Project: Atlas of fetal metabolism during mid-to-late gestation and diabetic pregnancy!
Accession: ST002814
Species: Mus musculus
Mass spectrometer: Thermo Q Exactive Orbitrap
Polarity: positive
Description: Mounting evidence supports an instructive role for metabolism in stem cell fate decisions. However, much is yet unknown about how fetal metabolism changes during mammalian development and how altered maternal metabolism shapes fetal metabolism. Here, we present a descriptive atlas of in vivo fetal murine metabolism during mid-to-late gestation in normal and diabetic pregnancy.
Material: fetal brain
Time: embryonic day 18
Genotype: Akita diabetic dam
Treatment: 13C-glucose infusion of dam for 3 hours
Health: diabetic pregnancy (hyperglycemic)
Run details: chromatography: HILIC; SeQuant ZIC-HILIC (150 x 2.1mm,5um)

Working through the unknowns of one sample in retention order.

{"SpectrumId": "F1", "Charge": "1+", "RtSeconds": 1198, "PrecursorMz": 114.0915, "Ce": 35, "x": [88.0765, 72.9621, 70.0660, 55.0313], "rel": [36, 21, 100, 21], "label": ["C4H10NO+ (loss of C2H2)", "", "C4H8N+ (loss of C2H4O)", ""]}
Interpretation: Ion C6H12NO+, likely [M+H]+ of C6H11NO; structure open. Estimated probability 0.74.
Chance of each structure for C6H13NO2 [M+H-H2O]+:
4-(2-Hydroxyethyl)morpholine, OCCN1CCOCC1: 0.10
not listed: 0.90

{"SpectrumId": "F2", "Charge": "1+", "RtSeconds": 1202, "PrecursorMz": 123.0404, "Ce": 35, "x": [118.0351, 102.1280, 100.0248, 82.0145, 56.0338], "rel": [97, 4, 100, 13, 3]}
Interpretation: Reads as magnesium adduct ion (MgC4H7N2O+). Estimated probability 0.90.

{"SpectrumId": "F3", "Charge": "1+", "RtSeconds": 1202, "PrecursorMz": 175.0898, "Ce": 35, "x": [175.0905, 142.1088, 130.0323, 122.8966, 88.0221], "rel": [11, 7, 97, 7, 100], "label": ["precursor", "", "C5H8NOS+ (loss of C2H7N)", "", "C3H6NS+ (loss of C4H9NO)"]}
Interpretation: Tentatively N,N-dimethylmorpholine-4-carbothioamide, CN(C)C(=S)N1CCOCC1 (C7H14N2OS, [M+H]+). A better scan would help confirm this. Estimated probability 0.55.
Chance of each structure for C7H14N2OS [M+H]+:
N,N-dimethylmorpholine-4-carbothioamide, CN(C)C(=S)N1CCOCC1: 0.55
not listed: 0.45

{"SpectrumId": "F4", "Charge": "1+", "RtSeconds": 1206, "PrecursorMz": 194.0844, "Ce": 35, "x": [194.0846, 179.8245, 147.0799, 141.0216, 135.0439, 123.0112, 87.0446, 72.0815, 71.0736, 59.0500, 50.9118], "rel": [100, 2, 10, 4, 6, 32, 8, 53, 4, 3, 2], "label": ["precursor", "", "", "", "", "C3H7O3S+ (loss of C4H9N)", "C4H7O2+", "C4H10N+", "", "C3H7O+", ""]}
Interpretation: Best ion formula, uncertain: C7H16NO3S+. Estimated probability 0.77.

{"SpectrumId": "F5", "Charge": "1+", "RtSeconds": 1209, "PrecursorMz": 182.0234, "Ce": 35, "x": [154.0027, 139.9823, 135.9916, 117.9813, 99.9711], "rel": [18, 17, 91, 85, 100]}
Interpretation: Reads as inorganic or metal-containing ion. Estimated probability 0.80.

{"SpectrumId": "F6", "Charge": "1+", "RtSeconds": 1213, "PrecursorMz": 234.0766, "Ce": 35, "x": [234.0760, 217.1076, 207.8669, 207.2242, 173.0814, 163.0036, 155.0705, 144.9930, 112.0741, 51.9901], "rel": [39, 18, 4, 4, 18, 8, 8, 100, 15, 4], "label": ["precursor", "", "", "", "", "C3H8NaO4S+ (loss of C4H9N)", "", "C3H6NaO3S+ (loss of C4H11NO)", "C4H11NNaO+", ""]}
Interpretation: Tentatively C[N+](C)(CCO)CCCS(=O)(=O)[O-] (C7H17NO4S, [M+Na]+). Likely class: Organic sulfonic acids and derivatives. Estimated probability 0.58.
Chance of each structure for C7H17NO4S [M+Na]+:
C[N+](C)(CCO)CCCS(=O)(=O)[O-]: 0.58
not listed: 0.42

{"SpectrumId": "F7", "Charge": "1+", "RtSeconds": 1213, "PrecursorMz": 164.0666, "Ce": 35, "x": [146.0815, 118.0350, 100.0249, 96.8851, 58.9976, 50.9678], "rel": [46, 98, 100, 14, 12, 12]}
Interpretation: Reads as magnesium adduct ion (MgC6H10N3O+). Estimated probability 0.65.

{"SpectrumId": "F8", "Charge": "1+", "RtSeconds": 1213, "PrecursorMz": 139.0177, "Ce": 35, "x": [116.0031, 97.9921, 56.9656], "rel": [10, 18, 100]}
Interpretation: Reads as calcium adduct ion (CaC4H7N2O+). A better scan would help confirm this. Estimated probability 0.90.
